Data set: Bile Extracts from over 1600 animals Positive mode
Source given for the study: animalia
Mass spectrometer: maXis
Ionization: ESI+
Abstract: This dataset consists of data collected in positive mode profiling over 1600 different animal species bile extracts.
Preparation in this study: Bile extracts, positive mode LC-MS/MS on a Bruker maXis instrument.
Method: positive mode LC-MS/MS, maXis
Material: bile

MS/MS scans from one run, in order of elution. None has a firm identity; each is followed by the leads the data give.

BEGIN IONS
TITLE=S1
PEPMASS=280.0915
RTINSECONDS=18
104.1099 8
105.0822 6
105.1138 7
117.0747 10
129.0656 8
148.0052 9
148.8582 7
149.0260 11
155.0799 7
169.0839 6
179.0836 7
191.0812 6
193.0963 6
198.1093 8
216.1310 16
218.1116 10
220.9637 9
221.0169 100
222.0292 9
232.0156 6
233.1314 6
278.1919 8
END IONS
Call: Assigned ions: 221.0169 C5H11NaO6P+, 198.1093 C8H17NNaO3+, 179.0836 C7H16O3P+, 169.0839 C7H14NaO3+. Tentatively Glycero-3-phosphocholine, C[N+](C)(C)CCOP(=O)([O-])OCC(O)CO (C8H20NO6P, [M+Na]+). (p = 0.58).
Chance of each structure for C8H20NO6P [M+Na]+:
- 0.58 Glycero-3-phosphocholine, C[N+](C)(C)CCOP(=O)([O-])OCC(O)CO
- 0.05 beta-glycerylphosphocholine, C[N+](C)(C)CCOP(=O)([O-])OC(CO)CO
- 0.37 other

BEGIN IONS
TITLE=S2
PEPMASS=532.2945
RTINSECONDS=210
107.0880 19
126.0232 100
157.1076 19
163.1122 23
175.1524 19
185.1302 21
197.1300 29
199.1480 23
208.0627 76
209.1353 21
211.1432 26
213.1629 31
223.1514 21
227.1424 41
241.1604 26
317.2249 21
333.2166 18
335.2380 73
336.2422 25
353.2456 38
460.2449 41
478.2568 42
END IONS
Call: Ion C26H46NO8S+, likely [M+H]+ of C26H45NO8S; structure open. Likely class: Steroids and steroid derivatives. This scan alone may not settle the call. (p = 0.89).
Chance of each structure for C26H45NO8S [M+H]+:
- 0.08 CC(CC(O)C(=O)NCCS(=O)(=O)O)C1CC(O)C2C3C(O)CC4CC(O)CCC4(C)C3CCC12C
- 0.07 CC(CC(O)C(=O)NCCS(=O)(=O)O)C1CCC2C3C(O)C(O)C4CC(O)CCC4(C)C3CCC12C (in silico)
- 0.85 other

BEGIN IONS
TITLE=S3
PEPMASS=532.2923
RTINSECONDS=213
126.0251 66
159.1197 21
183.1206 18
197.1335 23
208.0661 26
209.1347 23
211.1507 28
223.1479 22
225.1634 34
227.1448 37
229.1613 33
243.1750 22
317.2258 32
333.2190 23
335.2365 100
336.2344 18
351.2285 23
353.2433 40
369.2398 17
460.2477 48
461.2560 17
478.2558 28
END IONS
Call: Fragments: 353.2433 C24H33O2+, 229.1613 C13H25OS+, 225.1634 C17H21+. Tentatively CC(CCC(=O)NCCS(=O)(=O)O)C1CCC2C3C(O)CC4C(O)C(O)CCC4(C)C3CC(O)C12C or a related isomer (C26H45NO8S, [M+H]+). Likely class: Steroids and steroid derivatives. (p = 0.51).
Chance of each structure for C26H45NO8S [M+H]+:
- 0.23 CC(CCC(=O)NCCS(=O)(=O)O)C1CCC2C3C(O)CC4C(O)C(O)CCC4(C)C3CC(O)C12C
- 0.12 CC(CCC(=O)NCCS(=O)(=O)O)C1CCC2(O)C3C(O)CC4CC(O)CC(O)C4(C)C3CCC12C
- 0.04 CC(CCC(=O)NCCS(=O)(=O)O)C1CCC2C3C(O)CC4CC(O)C(O)CC4(C)C3CC(O)C12C (in silico)
- 0.03 CC(CCC(=O)NCCS(=O)(=O)O)C1CCC2C3C(O)C(O)C4CC(O)CCC4(C)C3CC(O)C12C (in silico)
- 0.58 other

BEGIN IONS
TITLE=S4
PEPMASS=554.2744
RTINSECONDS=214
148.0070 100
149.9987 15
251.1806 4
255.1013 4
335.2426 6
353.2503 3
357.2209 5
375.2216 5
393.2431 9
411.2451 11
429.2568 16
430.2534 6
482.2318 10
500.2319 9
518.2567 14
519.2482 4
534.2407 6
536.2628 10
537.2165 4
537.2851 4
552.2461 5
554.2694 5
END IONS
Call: Fragment formulas: 536.2628 C26H43NNaO7S+, 429.2568 C24H38NaO5+, 149.9987 C5H5NNaOS+, 148.0070 C4H6NO3S+. Ion C26H45NNaO8S+, likely [M+Na]+ of C26H45NO8S; structure open. (p = 0.88).
Chance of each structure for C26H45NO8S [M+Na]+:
- 0.08 CC(CCC(=O)NCCS(=O)(=O)O)C1CCC2C3C(O)C(O)C4CC(O)CCC4(C)C3CC(O)C12C (in silico)
- 0.04 CC(CCC(=O)NCCS(=O)(=O)O)C1CCC2C3C(O)CC4C(O)C(O)CCC4(C)C3CC(O)C12C
- 0.88 other

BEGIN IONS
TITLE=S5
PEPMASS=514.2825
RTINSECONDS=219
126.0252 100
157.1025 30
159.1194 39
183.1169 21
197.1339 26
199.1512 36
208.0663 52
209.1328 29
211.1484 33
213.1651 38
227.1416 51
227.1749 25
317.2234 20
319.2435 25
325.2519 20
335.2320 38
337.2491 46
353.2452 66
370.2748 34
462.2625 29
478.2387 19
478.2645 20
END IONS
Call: Assigned ions: 353.2452 C24H33O2+, 227.1416 C16H19O+. Composition C26H44NO7S+; not identified further. Likely class: Steroids and steroid derivatives. (p = 0.99).
Chance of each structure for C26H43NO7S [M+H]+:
- 0.04 7-oxo-taurodeoxycholate, CC(CCC(=O)NCCS(=O)(=O)O)C1CCC2C3C(=O)CC4CC(O)CCC4(C)C3CC(O)C12C
- 0.03 CC(CCC(=O)NCCS(=O)(=O)O)C1CCC2(O)C3C(=O)CC4CC(O)CCC4(C)C3CCC12C (in silico)
- 0.03 CC(CCC(=O)NCCS(=O)(=O)O)C1CCC2C3C(O)C(O)C4CC(=O)CCC4(C)C3CCC12C (in silico)
- 0.90 other

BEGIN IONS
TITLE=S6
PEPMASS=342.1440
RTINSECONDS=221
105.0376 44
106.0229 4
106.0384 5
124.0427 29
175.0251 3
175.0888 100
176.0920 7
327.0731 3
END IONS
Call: Tentative composition C18H20N3O4+. Another ion of the same compound would help confirm this. Much of the strong signal is not assigned to this ion.

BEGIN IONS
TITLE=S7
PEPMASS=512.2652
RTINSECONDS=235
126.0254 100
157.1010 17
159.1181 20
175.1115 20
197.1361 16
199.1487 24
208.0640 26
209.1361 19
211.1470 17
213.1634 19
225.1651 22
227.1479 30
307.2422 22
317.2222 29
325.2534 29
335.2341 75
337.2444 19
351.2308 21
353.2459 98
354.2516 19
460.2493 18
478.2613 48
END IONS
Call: Fragment formulas: 353.2459 C24H33O2+, 335.2341 C24H31O+, 227.1479 C13H23OS+. Composition C26H42NO7S+; not identified further. (p = 0.92)

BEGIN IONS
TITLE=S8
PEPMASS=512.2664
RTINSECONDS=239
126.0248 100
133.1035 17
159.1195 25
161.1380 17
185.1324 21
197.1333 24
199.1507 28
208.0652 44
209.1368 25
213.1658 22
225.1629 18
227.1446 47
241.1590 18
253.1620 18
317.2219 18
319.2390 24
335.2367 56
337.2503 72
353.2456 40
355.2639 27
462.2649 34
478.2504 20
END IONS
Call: Tentative composition C26H42NO7S+. This scan alone may not settle the call. (p = 0.84)

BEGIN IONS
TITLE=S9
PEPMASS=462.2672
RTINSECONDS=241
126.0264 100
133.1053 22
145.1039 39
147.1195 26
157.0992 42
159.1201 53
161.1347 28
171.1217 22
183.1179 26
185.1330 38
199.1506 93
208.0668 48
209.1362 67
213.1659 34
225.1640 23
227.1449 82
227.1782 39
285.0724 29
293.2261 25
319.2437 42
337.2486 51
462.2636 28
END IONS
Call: Fragment formulas: 209.1362 C13H21S+, 199.1506 C12H23S+, 159.1201 C9H19S+. Tentative composition C26H40NO4S+. (p = 0.64)

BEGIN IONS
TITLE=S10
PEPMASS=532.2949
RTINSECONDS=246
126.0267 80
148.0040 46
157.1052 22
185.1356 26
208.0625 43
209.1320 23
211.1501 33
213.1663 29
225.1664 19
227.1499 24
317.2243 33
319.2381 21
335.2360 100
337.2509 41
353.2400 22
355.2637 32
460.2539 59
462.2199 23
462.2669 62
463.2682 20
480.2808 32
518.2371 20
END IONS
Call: Main product ions: 460.2539 C26H38NO4S+, 337.2509 C24H33O+, 335.2360 C24H31O+, 208.0625 C7H14NO4S+. Tentative composition C26H46NO8S+. (p = 0.80).
Chance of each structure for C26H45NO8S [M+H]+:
- 0.08 CC(CCC(=O)NCCS(=O)(=O)O)C1CCC2C3C(O)CC4C(O)C(O)CCC4(C)C3CC(O)C12C
- 0.06 CCC12CCC(O)CC1C(O)C(O)C1C3CCC(C(C)CCC(=O)NCCS(=O)(=O)O)C3C(O)CC12
- 0.03 CC(CCC(=O)NCCS(=O)(=O)O)C1CCC2C3C(O)C(O)C4CC(O)CCC4(C)C3CC(O)C12C (in silico)
- 0.83 other

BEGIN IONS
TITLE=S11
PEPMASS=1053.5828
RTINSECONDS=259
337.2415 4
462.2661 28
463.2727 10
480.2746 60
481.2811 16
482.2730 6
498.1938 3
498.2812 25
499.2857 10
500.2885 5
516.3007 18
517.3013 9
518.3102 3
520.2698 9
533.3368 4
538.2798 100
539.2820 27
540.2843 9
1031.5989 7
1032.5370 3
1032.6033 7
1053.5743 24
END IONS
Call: Composition C52H90N2NaO14S2+; not identified further. (p = 1.00).
Chance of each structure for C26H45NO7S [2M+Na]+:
- 0.30 Taurocholic acid, CC(CCC(=O)NCCS(=O)(=O)O)C1CCC2C3C(O)CC4CC(O)CCC4(C)C3CC(O)C12C
- 0.05 taurohyocholic acid, CC(CCC(=O)NCCS(=O)(=O)O)C1CCC2C3C(O)C(O)C4CC(O)CCC4(C)C3CCC12C
- 0.65 other

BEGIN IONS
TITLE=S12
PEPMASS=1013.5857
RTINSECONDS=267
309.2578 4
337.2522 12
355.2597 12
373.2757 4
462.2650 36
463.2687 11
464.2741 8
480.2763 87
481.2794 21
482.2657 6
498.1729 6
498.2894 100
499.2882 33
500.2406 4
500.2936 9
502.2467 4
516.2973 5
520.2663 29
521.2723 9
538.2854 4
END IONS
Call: Tentative composition C52H89N2O13S2+. Another ion of the same compound would help confirm this. (p = 0.63)

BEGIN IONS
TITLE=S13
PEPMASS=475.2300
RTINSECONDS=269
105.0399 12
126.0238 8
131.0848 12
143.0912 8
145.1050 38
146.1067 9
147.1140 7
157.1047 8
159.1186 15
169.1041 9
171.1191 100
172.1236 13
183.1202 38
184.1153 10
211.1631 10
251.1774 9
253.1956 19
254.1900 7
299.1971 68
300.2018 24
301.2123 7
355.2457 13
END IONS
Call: Tentative composition C26H35O8+. This scan alone may not settle the call. Much of the strong signal is not assigned to this ion.

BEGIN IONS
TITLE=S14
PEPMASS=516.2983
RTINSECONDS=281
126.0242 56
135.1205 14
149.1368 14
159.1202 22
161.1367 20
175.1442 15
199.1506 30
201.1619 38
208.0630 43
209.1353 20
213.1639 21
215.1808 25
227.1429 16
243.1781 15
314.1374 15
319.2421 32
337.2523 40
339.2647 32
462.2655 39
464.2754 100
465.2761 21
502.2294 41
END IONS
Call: Fragment formulas: 462.2655 C26H40NO4S+, 339.2647 C24H35O+, 208.0630 C7H14NO4S+, 201.1619 C15H21+, 199.1506 C12H23S+, 159.1202 C9H19S+. [M+H]+ of C26H45NO7S; probably Taurocholic acid, CC(CCC(=O)NCCS(=O)(=O)O)C1CCC2C3C(O)CC4CC(O)CCC4(C)C3CC(O)C12C or a near isomer. Likely class: Steroids and steroid derivatives. (p = 0.84).
Chance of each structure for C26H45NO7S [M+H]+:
- 0.32 Taurocholic acid, CC(CCC(=O)NCCS(=O)(=O)O)C1CCC2C3C(O)CC4CC(O)CCC4(C)C3CC(O)C12C
- 0.04 CC(CCC(=O)NCCS(=O)(=O)O)C1CCC2C3(O)CCC4CC(O)CCC4(C)C3CC(O)C12C
- 0.03 CC(CCC(=O)NCCS(=O)(=O)O)C1CCC2C3C(O)CC4CC(O)CCC4(C)C3C(O)CC12C
- 0.03 CC(CCC(=O)NCCS(=O)(=O)O)C1CCC2C3CC(O)C4CC(O)CCC4(C)C3CC(O)C12C
- 0.58 other

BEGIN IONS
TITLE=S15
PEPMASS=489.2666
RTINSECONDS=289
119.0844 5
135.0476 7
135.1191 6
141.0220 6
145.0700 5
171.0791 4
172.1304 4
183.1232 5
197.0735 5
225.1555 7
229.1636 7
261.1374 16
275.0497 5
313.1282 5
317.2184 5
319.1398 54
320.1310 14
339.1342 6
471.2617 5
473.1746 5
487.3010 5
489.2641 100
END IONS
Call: Tentative composition C22H42NaO10+. This scan alone may not settle the call.

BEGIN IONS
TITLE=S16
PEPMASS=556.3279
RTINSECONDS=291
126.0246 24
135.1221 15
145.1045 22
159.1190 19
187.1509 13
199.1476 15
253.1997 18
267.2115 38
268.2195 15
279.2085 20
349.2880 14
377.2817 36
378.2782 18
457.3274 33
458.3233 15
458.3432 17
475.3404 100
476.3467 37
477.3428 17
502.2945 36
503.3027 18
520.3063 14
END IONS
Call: Tentatively CC(CCC(O)C(C)C(=O)NCCS(=O)(=O)O)C1CCC2C3C(O)CC4CC(O)CCC4(C)C3CC(O)C12C or a related isomer (C29H51NO8S, [M+H-H2O]+). Likely class: Steroids and steroid derivatives. This scan alone may not settle the call. (p = 0.64)

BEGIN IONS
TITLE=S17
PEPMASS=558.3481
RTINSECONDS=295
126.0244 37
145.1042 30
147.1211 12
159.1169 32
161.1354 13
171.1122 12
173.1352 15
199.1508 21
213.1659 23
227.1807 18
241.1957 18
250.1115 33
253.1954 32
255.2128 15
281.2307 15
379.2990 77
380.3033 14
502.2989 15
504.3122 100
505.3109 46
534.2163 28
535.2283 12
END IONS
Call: Assigned ions: 504.3122 C29H46NO4S+, 250.1115 C10H20NO4S+. Ion C29H52NO7S+, likely [M+H]+ of C29H51NO7S; structure open. (p = 0.89).
Chance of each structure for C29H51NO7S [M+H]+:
- 0.44 CC(CCCC(C)C1CCC2C3C(O)CC4CC(O)CCC4(C)C3CC(O)C12C)C(=O)NCCS(=O)(=O)O
- 0.56 other

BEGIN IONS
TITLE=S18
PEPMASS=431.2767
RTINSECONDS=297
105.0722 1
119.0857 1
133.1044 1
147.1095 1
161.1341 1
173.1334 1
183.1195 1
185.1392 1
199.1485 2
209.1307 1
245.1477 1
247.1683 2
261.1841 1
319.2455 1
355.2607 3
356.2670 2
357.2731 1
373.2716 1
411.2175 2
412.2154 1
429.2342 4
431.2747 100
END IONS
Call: Peaks explained: 357.2731 C22H38NaO2+, 319.2455 C17H35O5+, 199.1485 C15H19+, 119.0857 C9H11+. Tentative composition C24H40NaO5+.

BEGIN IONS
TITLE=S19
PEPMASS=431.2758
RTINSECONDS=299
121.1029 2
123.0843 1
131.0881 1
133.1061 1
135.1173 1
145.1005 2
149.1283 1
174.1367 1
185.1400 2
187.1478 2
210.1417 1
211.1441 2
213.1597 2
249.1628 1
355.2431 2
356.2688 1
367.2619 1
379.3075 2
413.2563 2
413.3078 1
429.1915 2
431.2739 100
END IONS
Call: Tentative composition C24H40NaO5+. This scan alone may not settle the call.

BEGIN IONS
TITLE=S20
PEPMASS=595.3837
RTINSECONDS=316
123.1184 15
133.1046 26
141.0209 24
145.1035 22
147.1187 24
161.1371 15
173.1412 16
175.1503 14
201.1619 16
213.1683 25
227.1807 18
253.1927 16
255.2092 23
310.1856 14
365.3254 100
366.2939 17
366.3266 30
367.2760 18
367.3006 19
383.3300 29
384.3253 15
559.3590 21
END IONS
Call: Tentative composition C33H55O9+. This scan alone may not settle the call.

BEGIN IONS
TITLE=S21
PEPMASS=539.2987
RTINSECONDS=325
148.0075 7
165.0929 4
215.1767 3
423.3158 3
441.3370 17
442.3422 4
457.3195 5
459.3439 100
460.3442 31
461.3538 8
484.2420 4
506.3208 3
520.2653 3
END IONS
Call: Fragment formulas: 459.3439 C27H48NaO4+, 457.3195 C25H45O7+, 441.3370 C27H46NaO3+. Ion C27H48NaO7S+, likely [M+Na]+ of C27H48O7S; structure open. Likely class: Steroids and steroid derivatives. (p = 0.83)

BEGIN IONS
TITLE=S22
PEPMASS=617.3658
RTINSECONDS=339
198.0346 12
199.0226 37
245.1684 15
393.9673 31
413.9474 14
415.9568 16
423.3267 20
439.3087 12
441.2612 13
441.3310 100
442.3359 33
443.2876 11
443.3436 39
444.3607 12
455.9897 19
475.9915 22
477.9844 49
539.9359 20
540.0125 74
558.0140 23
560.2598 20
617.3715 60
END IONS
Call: Tentative composition C33H54NaO9+. This scan alone may not settle the call. Much of the strong signal is not assigned to this ion.
